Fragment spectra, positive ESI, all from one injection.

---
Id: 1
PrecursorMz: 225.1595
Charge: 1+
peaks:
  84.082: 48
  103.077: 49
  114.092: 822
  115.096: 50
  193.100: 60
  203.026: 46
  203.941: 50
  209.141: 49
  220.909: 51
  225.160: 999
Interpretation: Tentative composition C12H21N2O2+. RT = 1.6 min.
Peak assignments: 225.160: precursor | 114.092: C6H12NO+

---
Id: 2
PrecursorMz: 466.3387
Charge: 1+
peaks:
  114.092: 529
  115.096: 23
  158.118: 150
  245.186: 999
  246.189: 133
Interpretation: Formula: undetermined. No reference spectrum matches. RT = 1.4 min

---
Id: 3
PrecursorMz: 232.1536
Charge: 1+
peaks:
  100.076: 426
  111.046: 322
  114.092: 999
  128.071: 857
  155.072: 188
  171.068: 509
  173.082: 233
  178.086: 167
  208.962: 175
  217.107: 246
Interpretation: Precursor loses C3H9N to 173.082. By mass alone: 100.076 C5H10NO+. Formula: undetermined. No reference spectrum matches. RT = 1.0 min

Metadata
Organism or sample type: Homo sapiens
Instrument: Q Exactive
Preparation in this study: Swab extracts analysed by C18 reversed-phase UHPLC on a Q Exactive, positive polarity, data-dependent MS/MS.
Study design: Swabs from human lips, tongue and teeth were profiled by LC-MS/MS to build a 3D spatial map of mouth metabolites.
Method: C18 RP-UHPLC, Q Exactive, positive mode
Material: mouth swab
Title: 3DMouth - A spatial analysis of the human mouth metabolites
